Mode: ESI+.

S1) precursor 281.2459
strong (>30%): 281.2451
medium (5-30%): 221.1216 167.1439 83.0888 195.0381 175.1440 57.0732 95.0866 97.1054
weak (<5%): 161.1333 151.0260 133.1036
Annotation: No confident match or formula. Elutes at 2.9 min.

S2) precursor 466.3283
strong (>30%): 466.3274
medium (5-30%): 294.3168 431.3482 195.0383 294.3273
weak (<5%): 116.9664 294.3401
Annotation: Best ion formula, uncertain: C23H49NO6P+. Elutes at 2.9 min.

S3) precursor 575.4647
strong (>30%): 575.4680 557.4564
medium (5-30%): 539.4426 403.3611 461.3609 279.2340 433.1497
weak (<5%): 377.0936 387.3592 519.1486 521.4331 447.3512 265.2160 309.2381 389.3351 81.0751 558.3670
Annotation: Best ion formula, uncertain: C36H63O5+. A better scan would help confirm this. (p = 0.70). Elutes at 2.9 min.
Peak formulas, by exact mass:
  m/z 265.2160 C17H29O2+
  m/z 461.3609 C29H49O4+
  m/z 521.4331 C36H57O2+ loss of 3 H2O
  m/z 539.4426 C36H59O3+ loss of 2 H2O
  m/z 557.4564 C36H61O4+ loss of H2O
  m/z 575.4680 precursor

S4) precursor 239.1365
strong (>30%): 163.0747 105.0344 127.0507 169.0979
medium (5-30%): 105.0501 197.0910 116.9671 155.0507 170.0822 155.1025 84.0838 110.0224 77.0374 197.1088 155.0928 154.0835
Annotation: Precursor loses C3H6 to 197.0910. Elutes at 3.0 min.

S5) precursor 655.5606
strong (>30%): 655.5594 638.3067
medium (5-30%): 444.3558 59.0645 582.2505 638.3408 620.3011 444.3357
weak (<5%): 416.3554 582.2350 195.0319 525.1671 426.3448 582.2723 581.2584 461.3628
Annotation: Best ion formula, uncertain: C38H75N2O6+. This ion alone may not settle the call. Elutes at 3.0 min.

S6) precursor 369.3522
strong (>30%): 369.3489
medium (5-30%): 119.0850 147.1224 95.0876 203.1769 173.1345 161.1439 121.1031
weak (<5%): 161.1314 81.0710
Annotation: Composition C27H45+; not identified further. A better scan would help confirm this. Elutes at 3.0 min.

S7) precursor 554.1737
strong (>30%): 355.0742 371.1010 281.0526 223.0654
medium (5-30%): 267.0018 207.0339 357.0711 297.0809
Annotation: Reads as siloxane background ion. (p = 0.95). Elutes at 3.0 min.

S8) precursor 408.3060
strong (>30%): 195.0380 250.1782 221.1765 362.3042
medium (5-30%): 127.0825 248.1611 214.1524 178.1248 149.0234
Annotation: Best ion formula, uncertain: C22H43NNaO4+. A better scan would help confirm this. (p = 0.69). Elutes at 3.0 min.
Peak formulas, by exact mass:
  m/z 221.1765 C14H23NO+•
  m/z 248.1611 C13H23NNaO2+
  m/z 250.1782 C13H25NNaO2+
  m/z 362.3042 C21H41NNaO2+ loss of CH2O2

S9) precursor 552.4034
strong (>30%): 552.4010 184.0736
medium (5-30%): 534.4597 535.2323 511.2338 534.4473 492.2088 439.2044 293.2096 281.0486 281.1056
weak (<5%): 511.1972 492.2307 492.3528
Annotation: Best ion formula, uncertain: C28H59NO7P+. Elutes at 3.2 min.

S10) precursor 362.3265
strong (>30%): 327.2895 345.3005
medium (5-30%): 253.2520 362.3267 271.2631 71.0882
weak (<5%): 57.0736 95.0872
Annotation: Likely the lipid MG 17:0 (C20H40O4, [M+NH4]+). (p = 0.83). Elutes at 3.2 min.
Peak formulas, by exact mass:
  m/z 253.2520 C17H33O+
  m/z 271.2631 C17H35O2+ loss of C3H9NO2
  m/z 327.2895 C20H39O3+ loss of H2O + NH3
  m/z 345.3005 C20H41O4+ loss of NH3
  m/z 362.3267 precursor

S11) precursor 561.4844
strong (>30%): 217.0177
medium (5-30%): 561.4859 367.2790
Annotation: Best ion formula, uncertain: C36H65O4+. A better scan would help confirm this. Much of the strong signal is not assigned to this ion. Elutes at 3.2 min.

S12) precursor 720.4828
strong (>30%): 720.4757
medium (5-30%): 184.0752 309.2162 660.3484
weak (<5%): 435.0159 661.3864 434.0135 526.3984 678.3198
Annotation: Best ion formula, uncertain: C37H71NO10P+. (p = 0.53). Elutes at 3.2 min.
Peak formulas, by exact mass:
  m/z 184.0752 C12H10NO+
  m/z 720.4757 precursor

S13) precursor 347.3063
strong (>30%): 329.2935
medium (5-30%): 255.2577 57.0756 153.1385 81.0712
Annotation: Ranked ion formulas (unconfirmed): C22H39N2O+, score 0.80. If right, neutral C22H38N2O, [M+H]+. Assuming C22H39N2O+: peaks explained: 329.2935 C22H37N2+, 153.1385 C9H17N2+. Elutes at 3.2 min.

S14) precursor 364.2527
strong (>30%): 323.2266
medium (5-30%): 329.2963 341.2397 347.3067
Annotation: Ranked ion formulas (unconfirmed): C18H38NO4S+, score 0.16. Elutes at 3.2 min.

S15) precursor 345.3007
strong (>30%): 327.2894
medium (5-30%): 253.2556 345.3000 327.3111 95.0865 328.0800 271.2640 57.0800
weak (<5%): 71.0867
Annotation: A weak lead: MG 17:0, C20H40O4, [M+H]+. A better scan would help confirm this. (p = 0.60). Elutes at 3.3 min.
Peak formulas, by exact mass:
  m/z 95.0865 C7H11+
  m/z 271.2640 C17H35O2+ loss of C3H6O2
  m/z 327.2894 C20H39O3+ loss of H2O
  m/z 345.3000 precursor

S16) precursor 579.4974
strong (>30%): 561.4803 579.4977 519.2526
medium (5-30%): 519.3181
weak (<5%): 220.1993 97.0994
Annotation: Best ion formula, uncertain: C36H67O5+. Elutes at 3.3 min.

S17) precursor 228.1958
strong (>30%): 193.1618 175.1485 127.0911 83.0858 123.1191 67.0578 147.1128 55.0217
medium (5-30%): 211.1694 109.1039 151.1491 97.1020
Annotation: Precursor loses NH3 to 211.1694. Low-mass fragments fit 151.1491 C11H19+, 97.1020 C7H13+, 83.0858 C6H11+. Elutes at 3.3 min.

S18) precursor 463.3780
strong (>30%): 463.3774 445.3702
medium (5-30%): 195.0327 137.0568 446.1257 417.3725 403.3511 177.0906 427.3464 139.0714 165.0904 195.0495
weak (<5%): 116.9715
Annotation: C29H51O4+; most likely C29H50O4 as [M+H]+. No structure assigned. A better scan would help confirm this. (p = 0.82). Elutes at 3.3 min.
Structure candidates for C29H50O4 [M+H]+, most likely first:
  CC1=C(C)C(=O)C2(CCC(C)(O)CCCC(C)CCCC(C)CCCC(C)C)OC2(C)C1=O (0.11)
  Alpha-Tocospiro A, CC(=O)C1(O)C(C)=C(C)C(=O)C12CCC(C)(CCCC(C)CCCC(C)CCCC(C)C)O2 (0.10)
  CC1=C(CCC(C)(O)CCCC(C)CCCC(C)CCCC(C)C)C(=O)C2(C)OC2(C)C1=O (0.10)
  CC(=O)C12OC(C)(CCCC(C)CCCC(C)CCCC(C)C)CCC1(O)C(=O)C(C)=C2C (0.05)
  CC1=C2CCC(C)(CCCC(C)CCCC(C)CCCC(C)C)OC23OC3(C)C(C)(O)C1=O (0.03)
  something else (0.61)
Peak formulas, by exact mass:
  m/z 165.0904 C10H13O2+
  m/z 177.0906 C11H13O2+
  m/z 417.3725 C28H49O2+ loss of CH2O2
  m/z 445.3702 C29H49O3+ loss of H2O
  m/z 463.3774 precursor

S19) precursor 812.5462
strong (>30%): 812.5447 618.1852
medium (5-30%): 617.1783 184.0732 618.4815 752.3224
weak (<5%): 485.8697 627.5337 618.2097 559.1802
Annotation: Best ion formula, uncertain: C44H79NO10P+. A better scan would help confirm this. Elutes at 3.3 min.

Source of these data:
Organism or sample type: Homo sapiens
Material: plasma
Method: QTOF positive mode
Data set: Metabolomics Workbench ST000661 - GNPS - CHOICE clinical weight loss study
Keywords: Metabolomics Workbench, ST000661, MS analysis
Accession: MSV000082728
